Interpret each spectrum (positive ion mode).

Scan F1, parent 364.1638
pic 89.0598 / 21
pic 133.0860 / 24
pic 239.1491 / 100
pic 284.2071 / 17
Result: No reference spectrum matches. No confident formula. Losses from the precursor: SO3 to 284.2071. By mass alone: 89.0598 C4H9O2+. RT 2.2 min.

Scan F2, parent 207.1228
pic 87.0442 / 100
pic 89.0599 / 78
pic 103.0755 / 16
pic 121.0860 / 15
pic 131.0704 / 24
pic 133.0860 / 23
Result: [M+H]+ of C9H18O5; best candidate, uncertain: methyl 3-[2-(2-methoxyethoxy)ethoxy]propanoate, COCCOCCOCCC(=O)OC. (p = 0.61). RT 2.6 min.
Peaks:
m/z 87.0442 C4H7O2+ (C5H12O3 lost)
m/z 89.0599 C4H9O2+ (C5H10O3 lost)
m/z 103.0755 C5H11O2+ (C4H8O3 lost)
m/z 121.0860 C5H13O3+ (C4H6O2 lost)
m/z 131.0704 C6H11O3+ (C3H8O2 lost)
Chance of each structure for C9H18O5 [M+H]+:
methyl 3-[2-(2-methoxyethoxy)ethoxy]propanoate, COCCOCCOCCC(=O)OC (61%)
other (39%)

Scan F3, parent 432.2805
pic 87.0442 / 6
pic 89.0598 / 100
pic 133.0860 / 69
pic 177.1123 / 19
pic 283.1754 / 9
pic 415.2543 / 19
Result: [M+NH4]+ of C18H38O10, probably Nonaethylene glycol, OCCOCCOCCOCCOCCOCCOCCOCCOCCO. (p = 0.88). RT 0.7 min.
Peaks:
m/z 87.0442 C4H7O2+
m/z 89.0598 C4H9O2+ (*CCOCCO)
m/z 177.1123 C8H17O4+ (*CCOCCOCCOCCO)
m/z 283.1754 C12H27O7+ (*OCCOCCOCCOCCOCCOCCO)
m/z 415.2543 C18H39O10+ (NH3 lost)
Chance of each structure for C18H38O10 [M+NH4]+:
Nonaethylene glycol, OCCOCCOCCOCCOCCOCCOCCOCCOCCO (88%)
other (12%)

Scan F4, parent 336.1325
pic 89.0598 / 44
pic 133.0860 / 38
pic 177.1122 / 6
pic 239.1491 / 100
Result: [M+NH4]+ of C10H22O9S; best candidate, uncertain: O=S(=O)(O)OCCOCCOCCOCCOCCO. (p = 0.69). RT 2.2 min.
Peaks:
m/z 89.0598 C4H9O2+
m/z 177.1122 C8H17O4+ (C2H9NO5S lost)
m/z 239.1491 C10H23O6+ (H3NO3S lost)
Chance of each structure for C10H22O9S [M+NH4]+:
O=S(=O)(O)OCCOCCOCCOCCOCCO (69%)
other (31%)

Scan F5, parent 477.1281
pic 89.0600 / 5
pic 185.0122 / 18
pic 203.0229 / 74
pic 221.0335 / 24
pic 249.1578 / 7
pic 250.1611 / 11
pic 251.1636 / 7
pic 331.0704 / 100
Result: Likely metal adduct ion. (p = 0.73). RT 2.4 min.

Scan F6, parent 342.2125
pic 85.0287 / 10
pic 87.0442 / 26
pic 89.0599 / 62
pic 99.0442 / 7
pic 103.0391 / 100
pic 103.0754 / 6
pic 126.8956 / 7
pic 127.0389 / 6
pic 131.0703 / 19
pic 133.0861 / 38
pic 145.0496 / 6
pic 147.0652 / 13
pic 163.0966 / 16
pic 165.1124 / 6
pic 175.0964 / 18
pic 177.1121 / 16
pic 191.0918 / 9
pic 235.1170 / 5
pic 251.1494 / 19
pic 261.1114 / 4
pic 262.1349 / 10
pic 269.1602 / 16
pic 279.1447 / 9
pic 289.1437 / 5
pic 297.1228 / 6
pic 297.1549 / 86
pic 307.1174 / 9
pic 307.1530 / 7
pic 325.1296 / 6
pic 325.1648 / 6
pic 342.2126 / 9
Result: [M+NH4]+ of C14H28O8; a weak lead is CCOC(=O)COCCOCCOCCOCCOCCO or something close to it. (p = 0.51). RT 0.8 min.
Peaks:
m/z 85.0287 C4H5O2+
m/z 87.0442 C4H7O2+
m/z 89.0599 C4H9O2+
m/z 99.0442 C5H7O2+
m/z 103.0391 C4H7O3+
m/z 103.0754 C5H11O2+
m/z 127.0389 C6H7O3+
m/z 131.0703 C6H11O3+
m/z 145.0496 C6H9O4+ (C8H23NO4 lost)
m/z 147.0652 C6H11O4+ (C8H21NO4 lost)
m/z 163.0966 C7H15O4+ (C7H17NO4 lost)
m/z 165.1124 C7H17O4+ (C7H15NO4 lost)
m/z 175.0964 C8H15O4+ (C6H17NO4 lost)
m/z 177.1121 C8H17O4+ (C6H15NO4 lost)
m/z 251.1494 C11H23O6+ (C3H9NO2 lost)
m/z 269.1602 C11H25O7+ (C3H7NO lost)
m/z 279.1447 C12H23O7+ (C2H9NO lost)
m/z 297.1549 C12H25O8+ (C2H7N lost)
m/z 342.2126 C14H32NO8+ (precursor)
Chance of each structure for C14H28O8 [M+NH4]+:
CCOC(=O)COCCOCCOCCOCCOCCO (42%)
other (58%)

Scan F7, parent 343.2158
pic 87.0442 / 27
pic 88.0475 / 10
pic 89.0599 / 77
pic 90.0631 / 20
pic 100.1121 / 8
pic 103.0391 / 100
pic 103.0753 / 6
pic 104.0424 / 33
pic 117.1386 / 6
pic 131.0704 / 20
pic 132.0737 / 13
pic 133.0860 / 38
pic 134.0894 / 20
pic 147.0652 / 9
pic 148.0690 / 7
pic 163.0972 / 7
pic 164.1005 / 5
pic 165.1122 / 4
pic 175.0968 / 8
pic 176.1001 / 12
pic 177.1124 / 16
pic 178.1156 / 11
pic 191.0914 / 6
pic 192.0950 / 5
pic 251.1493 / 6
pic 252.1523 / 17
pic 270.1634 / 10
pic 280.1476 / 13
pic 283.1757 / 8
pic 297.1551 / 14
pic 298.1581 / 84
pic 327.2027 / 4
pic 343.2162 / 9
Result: Likely formula C14H28O8 ([M+NH4]+, ion C14H32NO8+). What was isolated is the M+1 isotope of that ion. (p = 0.86). RT 3.0 min.

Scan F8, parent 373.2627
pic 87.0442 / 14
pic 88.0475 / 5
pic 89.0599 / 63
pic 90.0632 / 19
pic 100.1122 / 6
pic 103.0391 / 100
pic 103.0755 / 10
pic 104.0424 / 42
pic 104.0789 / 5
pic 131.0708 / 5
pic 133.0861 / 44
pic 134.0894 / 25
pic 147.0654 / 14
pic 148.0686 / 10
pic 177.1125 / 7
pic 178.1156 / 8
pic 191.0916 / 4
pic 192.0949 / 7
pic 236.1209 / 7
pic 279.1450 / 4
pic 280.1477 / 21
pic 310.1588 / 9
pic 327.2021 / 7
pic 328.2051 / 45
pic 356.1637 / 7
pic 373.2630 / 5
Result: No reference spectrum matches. No confident formula. Losses from the precursor: C2H7N to 328.2051. By mass alone: 147.0654 C6H11O4+, 103.0755 C5H11O2+, 103.0391 C4H7O3+, 100.1122 C6H14N+, 89.0599 C4H9O2+, 87.0442 C4H7O2+. RT 3.2 min.

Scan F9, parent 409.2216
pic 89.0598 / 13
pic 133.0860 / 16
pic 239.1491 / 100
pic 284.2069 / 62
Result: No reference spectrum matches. No confident formula. By mass alone: 89.0598 C4H9O2+. RT 2.3 min.

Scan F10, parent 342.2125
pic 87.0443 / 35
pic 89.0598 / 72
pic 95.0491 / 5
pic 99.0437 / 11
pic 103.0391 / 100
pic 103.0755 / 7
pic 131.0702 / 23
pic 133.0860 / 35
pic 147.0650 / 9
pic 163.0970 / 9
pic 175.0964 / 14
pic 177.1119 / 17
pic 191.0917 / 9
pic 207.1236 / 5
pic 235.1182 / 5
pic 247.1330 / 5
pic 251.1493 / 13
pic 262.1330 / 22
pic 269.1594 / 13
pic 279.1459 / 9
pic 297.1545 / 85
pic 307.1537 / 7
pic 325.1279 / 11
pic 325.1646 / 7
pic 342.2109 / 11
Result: [M+NH4]+ of C14H28O8; a weak lead is CCOC(=O)COCCOCCOCCOCCOCCO or something close to it. (p = 0.51). RT 2.0 min.
Peaks:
m/z 87.0443 C4H7O2+
m/z 89.0598 C4H9O2+
m/z 95.0491 C6H7O+
m/z 99.0437 C5H7O2+
m/z 103.0391 C4H7O3+
m/z 103.0755 C5H11O2+
m/z 131.0702 C6H11O3+
m/z 147.0650 C6H11O4+ (C8H21NO4 lost)
m/z 163.0970 C7H15O4+ (C7H17NO4 lost)
m/z 175.0964 C8H15O4+ (C6H17NO4 lost)
m/z 177.1119 C8H17O4+ (C6H15NO4 lost)
m/z 207.1236 C9H19O5+ (C5H13NO3 lost)
m/z 251.1493 C11H23O6+ (C3H9NO2 lost)
m/z 269.1594 C11H25O7+ (C3H7NO lost)
m/z 297.1545 C12H25O8+ (C2H7N lost)
m/z 342.2109 C14H32NO8+ (precursor)
Chance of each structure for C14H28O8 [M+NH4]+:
CCOC(=O)COCCOCCOCCOCCOCCO (42%)
other (58%)

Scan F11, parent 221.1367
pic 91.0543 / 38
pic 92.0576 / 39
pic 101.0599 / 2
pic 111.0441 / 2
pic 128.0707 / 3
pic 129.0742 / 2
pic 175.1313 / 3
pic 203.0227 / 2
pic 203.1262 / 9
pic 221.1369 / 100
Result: Composition C13H18NO2+; not identified further. What was isolated is the M+1 isotope of that ion. RT 2.4 min.

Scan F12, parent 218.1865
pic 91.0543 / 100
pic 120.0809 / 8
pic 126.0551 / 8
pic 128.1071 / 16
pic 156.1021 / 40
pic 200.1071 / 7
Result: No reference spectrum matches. Tentative formulas, best first: C10H24N3O2+ (51% of fragment height). By mass alone: 128.1071 C7H14NO+. RT 2.1 min.

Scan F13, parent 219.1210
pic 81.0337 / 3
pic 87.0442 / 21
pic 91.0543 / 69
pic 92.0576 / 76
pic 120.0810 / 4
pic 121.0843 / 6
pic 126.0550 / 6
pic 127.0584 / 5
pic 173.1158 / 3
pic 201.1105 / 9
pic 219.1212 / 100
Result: Best ion formula, uncertain: C13H16NO2+. What was isolated is the M+1 isotope of that ion. (p = 0.90). RT 2.3 min.

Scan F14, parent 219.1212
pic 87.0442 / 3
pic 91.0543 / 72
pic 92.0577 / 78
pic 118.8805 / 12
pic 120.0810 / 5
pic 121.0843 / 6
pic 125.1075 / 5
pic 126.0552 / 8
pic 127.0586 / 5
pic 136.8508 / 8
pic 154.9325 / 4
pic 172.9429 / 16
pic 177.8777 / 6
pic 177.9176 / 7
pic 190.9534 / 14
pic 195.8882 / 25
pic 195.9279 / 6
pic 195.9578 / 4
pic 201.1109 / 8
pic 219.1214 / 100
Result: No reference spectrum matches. No confident formula. Losses from the precursor: H2O to 201.1109. By mass alone: 125.1075 C7H13N2+, 120.0810 C8H10N+, 91.0543 C7H7+. RT 0.8 min.

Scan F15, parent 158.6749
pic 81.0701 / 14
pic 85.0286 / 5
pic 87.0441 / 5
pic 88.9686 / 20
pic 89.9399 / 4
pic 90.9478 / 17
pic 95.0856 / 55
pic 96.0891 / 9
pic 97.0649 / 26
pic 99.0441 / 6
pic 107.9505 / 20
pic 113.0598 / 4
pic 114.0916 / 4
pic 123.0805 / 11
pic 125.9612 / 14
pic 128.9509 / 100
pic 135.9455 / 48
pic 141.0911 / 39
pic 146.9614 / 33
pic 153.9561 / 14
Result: Likely inorganic or metal-containing ion. (p = 0.80). RT 3.1 min.

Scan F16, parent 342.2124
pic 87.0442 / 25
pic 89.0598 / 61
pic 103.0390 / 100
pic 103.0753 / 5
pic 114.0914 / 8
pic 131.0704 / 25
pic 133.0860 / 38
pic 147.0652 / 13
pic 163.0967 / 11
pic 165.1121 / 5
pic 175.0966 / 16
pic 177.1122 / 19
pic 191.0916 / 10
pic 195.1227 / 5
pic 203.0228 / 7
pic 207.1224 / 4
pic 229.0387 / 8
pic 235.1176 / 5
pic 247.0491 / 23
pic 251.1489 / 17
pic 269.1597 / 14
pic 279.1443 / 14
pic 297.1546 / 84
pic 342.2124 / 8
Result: [M+NH4]+ of C14H28O8; a weak lead is CCOC(=O)COCCOCCOCCOCCOCCO or something close to it. (p = 0.51). RT 2.7 min.
Peaks:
m/z 87.0442 C4H7O2+
m/z 89.0598 C4H9O2+
m/z 103.0390 C4H7O3+
m/z 103.0753 C5H11O2+
m/z 131.0704 C6H11O3+
m/z 147.0652 C6H11O4+ (C8H21NO4 lost)
m/z 163.0967 C7H15O4+ (C7H17NO4 lost)
m/z 165.1121 C7H17O4+ (C7H15NO4 lost)
m/z 175.0966 C8H15O4+ (C6H17NO4 lost)
m/z 177.1122 C8H17O4+ (C6H15NO4 lost)
m/z 195.1227 C8H19O5+ (C6H13NO3 lost)
m/z 207.1224 C9H19O5+ (C5H13NO3 lost)
m/z 251.1489 C11H23O6+ (C3H9NO2 lost)
m/z 269.1597 C11H25O7+ (C3H7NO lost)
m/z 279.1443 C12H23O7+ (C2H9NO lost)
m/z 297.1546 C12H25O8+ (C2H7N lost)
m/z 342.2124 C14H32NO8+ (precursor)
Chance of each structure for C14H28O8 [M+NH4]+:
CCOC(=O)COCCOCCOCCOCCOCCO (42%)
other (58%)

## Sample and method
Source given for the study: environmental samples
Acquired on: Q Exactive
Study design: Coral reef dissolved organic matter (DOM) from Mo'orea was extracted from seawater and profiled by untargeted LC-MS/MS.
Material: seawater DOM (PPL extract)
Setting: coral reef, Mo'orea
Method: Q Exactive LC-MS/MS, PPL extract
Project: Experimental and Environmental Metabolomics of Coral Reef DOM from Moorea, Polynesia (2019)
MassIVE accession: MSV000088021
